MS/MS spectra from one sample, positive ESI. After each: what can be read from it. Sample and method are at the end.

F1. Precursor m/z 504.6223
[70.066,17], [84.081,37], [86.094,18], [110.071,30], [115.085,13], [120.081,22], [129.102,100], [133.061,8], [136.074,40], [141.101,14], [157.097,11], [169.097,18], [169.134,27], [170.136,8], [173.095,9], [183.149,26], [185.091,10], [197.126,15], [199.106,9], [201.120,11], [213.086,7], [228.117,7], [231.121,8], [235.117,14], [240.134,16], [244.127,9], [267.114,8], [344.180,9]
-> Fragments with one fitting formula: 169.134 C9H17N2O+, 120.081 C8H10N+, 115.085 C5H11N2O+, 84.081 C5H10N+, 70.066 C4H8N+. Possible markers: 120.081 (phenylalanine immonium), 84.081 (lysine or pipecolate immonium), 70.066 (proline immonium). No confident formula. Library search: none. Retention 3.6 min.

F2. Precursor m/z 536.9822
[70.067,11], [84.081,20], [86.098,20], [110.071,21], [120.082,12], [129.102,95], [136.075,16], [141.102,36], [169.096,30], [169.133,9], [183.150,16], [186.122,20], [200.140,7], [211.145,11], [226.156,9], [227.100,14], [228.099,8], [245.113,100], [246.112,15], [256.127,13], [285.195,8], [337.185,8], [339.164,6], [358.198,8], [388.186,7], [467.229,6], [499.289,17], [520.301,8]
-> Fragments with one fitting formula: 84.081 C5H10N+. Possible markers: 84.081 (lysine or pipecolate immonium). No confident formula. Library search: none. Retention 3.6 min.

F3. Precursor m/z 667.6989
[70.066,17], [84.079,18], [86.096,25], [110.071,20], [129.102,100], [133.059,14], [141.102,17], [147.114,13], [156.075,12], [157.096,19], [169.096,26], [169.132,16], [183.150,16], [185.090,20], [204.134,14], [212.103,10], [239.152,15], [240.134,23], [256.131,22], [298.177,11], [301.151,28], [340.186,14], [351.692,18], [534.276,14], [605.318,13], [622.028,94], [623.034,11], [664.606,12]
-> Fragments with one fitting formula: 86.096 C5H12N+. Possible markers: 86.096 (leucine or isoleucine immonium). No confident formula. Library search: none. Retention 3.7 min.

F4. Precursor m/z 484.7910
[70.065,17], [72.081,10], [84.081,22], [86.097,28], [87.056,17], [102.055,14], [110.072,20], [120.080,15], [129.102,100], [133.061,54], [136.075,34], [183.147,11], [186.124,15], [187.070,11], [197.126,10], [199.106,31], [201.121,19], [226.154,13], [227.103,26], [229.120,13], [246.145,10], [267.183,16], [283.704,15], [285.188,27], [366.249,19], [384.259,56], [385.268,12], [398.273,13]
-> Fragments with one fitting formula: 102.055 C4H8NO2+, 87.056 C3H7N2O+, 86.097 C5H12N+, 84.081 C5H10N+, 72.081 C4H10N+, 70.065 C4H8N+. Possible markers: 86.097 (leucine or isoleucine immonium), 84.081 (lysine or pipecolate immonium), 70.065 (proline immonium). No confident formula. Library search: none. Retention 3.7 min.

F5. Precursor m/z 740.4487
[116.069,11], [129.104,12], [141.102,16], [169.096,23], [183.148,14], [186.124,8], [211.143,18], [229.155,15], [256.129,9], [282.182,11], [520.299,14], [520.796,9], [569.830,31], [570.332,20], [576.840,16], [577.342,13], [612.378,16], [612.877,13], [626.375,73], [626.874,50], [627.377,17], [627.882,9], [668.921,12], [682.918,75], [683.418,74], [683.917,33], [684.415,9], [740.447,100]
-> Fragments with one fitting formula: 116.069 C5H10NO2+. No confident formula. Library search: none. Retention 3.7 min.

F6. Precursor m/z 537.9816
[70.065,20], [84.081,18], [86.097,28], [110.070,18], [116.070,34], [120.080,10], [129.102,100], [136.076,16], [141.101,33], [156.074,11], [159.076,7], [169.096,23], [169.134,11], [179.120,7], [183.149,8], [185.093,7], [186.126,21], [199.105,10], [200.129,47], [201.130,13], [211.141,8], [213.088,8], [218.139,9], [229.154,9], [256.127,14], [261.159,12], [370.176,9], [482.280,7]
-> Fragments with one fitting formula: 136.076 C8H10NO+, 116.070 C5H10NO2+, 86.097 C5H12N+, 84.081 C5H10N+, 70.065 C4H8N+. Possible markers: 136.076 (tyrosine immonium), 86.097 (leucine or isoleucine immonium), 84.081 (lysine or pipecolate immonium). No confident formula. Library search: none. Retention 3.7 min.

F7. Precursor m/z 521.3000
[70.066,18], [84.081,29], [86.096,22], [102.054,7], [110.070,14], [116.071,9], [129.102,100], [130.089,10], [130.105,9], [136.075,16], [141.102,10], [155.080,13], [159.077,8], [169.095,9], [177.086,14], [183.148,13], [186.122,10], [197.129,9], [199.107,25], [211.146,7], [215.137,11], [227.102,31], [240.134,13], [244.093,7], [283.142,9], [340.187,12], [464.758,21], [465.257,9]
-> Fragments with one fitting formula: 116.071 C5H10NO2+, 102.054 C4H8NO2+, 86.096 C5H12N+, 84.081 C5H10N+. Possible markers: 86.096 (leucine or isoleucine immonium), 84.081 (lysine or pipecolate immonium). No confident formula. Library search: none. Retention 3.7 min.

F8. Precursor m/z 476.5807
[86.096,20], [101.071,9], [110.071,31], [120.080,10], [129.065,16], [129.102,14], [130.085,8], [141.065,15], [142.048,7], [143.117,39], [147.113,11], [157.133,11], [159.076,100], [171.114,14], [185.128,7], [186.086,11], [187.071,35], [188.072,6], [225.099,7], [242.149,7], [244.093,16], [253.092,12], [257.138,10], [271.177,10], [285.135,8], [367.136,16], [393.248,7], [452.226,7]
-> Fragments with one fitting formula: 120.080 C8H10N+, 101.071 C4H9N2O+, 86.096 C5H12N+. Possible markers: 86.096 (leucine or isoleucine immonium). No confident formula. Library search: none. Retention 3.7 min.

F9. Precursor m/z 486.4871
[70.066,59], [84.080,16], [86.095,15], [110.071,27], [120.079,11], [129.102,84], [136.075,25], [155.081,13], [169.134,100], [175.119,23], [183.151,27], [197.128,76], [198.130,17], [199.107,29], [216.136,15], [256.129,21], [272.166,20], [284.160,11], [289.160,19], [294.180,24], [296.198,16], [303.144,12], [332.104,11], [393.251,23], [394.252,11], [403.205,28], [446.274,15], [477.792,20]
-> Fragments with one fitting formula: 169.134 C9H17N2O+, 84.080 C5H10N+, 70.066 C4H8N+. Possible markers: 84.080 (lysine or pipecolate immonium), 70.066 (proline immonium). No confident formula. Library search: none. Retention 3.7 min.

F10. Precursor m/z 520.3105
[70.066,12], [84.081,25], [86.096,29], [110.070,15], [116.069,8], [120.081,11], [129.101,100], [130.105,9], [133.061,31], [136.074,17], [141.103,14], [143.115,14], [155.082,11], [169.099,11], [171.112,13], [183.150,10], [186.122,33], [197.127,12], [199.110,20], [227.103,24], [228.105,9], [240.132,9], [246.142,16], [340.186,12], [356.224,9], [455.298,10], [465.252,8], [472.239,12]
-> Fragments with one fitting formula: 141.103 C7H13N2O+, 120.081 C8H10N+, 116.069 C5H10NO2+, 86.096 C5H12N+, 84.081 C5H10N+. Possible markers: 86.096 (leucine or isoleucine immonium), 84.081 (lysine or pipecolate immonium). No confident formula. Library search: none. Retention 3.8 min.

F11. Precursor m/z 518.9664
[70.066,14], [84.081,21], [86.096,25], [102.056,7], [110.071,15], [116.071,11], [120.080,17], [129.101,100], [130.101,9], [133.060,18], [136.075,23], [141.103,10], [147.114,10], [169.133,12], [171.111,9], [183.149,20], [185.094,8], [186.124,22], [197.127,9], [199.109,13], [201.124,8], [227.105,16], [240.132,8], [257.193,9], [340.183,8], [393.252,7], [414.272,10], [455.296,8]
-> Fragments with one fitting formula: 120.080 C8H10N+, 116.071 C5H10NO2+, 86.096 C5H12N+, 84.081 C5H10N+, 70.066 C4H8N+. Possible markers: 120.080 (phenylalanine immonium), 86.096 (leucine or isoleucine immonium), 84.081 (lysine or pipecolate immonium). No confident formula. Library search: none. Retention 3.8 min.

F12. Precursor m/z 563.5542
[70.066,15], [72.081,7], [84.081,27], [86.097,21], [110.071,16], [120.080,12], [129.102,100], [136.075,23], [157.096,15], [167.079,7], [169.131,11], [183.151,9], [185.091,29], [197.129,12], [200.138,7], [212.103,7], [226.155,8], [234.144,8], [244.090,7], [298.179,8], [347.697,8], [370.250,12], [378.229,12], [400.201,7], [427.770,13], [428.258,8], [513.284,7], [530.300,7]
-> Fragments with one fitting formula: 120.080 C8H10N+, 86.097 C5H12N+, 84.081 C5H10N+, 72.081 C4H10N+, 70.066 C4H8N+. Possible markers: 86.097 (leucine or isoleucine immonium), 84.081 (lysine or pipecolate immonium). Formula candidates: C36H71N2O2+ 0.09. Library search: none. Retention 3.8 min.

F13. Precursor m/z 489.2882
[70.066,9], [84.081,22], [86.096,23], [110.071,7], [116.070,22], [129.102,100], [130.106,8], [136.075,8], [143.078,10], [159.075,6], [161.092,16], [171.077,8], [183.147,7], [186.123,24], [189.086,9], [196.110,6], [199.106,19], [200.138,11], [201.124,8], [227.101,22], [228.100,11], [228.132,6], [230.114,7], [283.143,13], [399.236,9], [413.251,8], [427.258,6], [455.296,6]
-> Fragments with one fitting formula: 116.070 C5H10NO2+, 86.096 C5H12N+, 84.081 C5H10N+, 70.066 C4H8N+. Possible markers: 86.096 (leucine or isoleucine immonium), 84.081 (lysine or pipecolate immonium). No confident formula. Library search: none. Retention 3.8 min.

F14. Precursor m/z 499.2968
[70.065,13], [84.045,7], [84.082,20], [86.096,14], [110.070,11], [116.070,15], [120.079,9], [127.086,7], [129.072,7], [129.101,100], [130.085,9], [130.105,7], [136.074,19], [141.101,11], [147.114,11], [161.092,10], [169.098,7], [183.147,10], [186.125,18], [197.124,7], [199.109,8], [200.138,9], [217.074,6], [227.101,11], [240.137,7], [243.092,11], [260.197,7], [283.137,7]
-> Fragments with one fitting formula: 116.070 C5H10NO2+, 86.096 C5H12N+, 84.082 C5H10N+, 84.045 C4H6NO+, 70.065 C4H8N+. Possible markers: 84.082 (lysine or pipecolate immonium). No confident formula. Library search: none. Retention 3.8 min.

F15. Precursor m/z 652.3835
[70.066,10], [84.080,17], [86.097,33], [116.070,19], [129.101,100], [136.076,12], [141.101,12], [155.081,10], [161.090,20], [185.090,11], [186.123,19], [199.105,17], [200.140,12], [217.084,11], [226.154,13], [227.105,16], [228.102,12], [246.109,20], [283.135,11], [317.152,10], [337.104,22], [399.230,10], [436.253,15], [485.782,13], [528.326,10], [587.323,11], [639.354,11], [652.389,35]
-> Fragments with one fitting formula: 136.076 C8H10NO+, 116.070 C5H10NO2+, 86.097 C5H12N+, 84.080 C5H10N+. Possible markers: 86.097 (leucine or isoleucine immonium), 84.080 (lysine or pipecolate immonium). No confident formula. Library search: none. Retention 3.8 min.

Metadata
Source given for the study: food metagenome
MS platform: maXis
Preparation in this study: Global FoodOmics ethanol extraction; C18 reversed-phase UHPLC; Bruker maXis Impact QTOF, positive polarity data-dependent LC-MS/MS.
Food type: Chuck_roast_raw
Method: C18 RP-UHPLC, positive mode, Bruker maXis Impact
Setting: food
Material: boneless chuck roast
Extract: ethanol
Dataset: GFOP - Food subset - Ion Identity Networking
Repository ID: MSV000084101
